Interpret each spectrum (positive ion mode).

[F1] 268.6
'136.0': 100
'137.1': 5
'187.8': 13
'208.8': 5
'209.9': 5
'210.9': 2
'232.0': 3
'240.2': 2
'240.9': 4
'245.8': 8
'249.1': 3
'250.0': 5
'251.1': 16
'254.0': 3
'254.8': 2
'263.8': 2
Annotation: Likely inorganic or metal-containing ion. Confidence 0.65. Elutes at 1.7 min.

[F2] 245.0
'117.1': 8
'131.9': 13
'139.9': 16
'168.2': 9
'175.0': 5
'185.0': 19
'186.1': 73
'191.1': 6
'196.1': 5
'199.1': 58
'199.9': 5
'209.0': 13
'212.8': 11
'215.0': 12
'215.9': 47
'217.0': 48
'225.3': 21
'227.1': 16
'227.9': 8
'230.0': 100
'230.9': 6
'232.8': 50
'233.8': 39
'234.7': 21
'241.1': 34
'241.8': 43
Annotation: Likely inorganic or metal-containing ion. Confidence 0.65. Elutes at 2.2 min.

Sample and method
Organism: Okeania hirsuta
Study design: Extracts of the cyanobacterium Okeania hirsuta collected as several field samples were profiled by LC-MS/MS for GNPS molecular networking.
Title: Cyanobacteria, Okeania hirsuta
MassIVE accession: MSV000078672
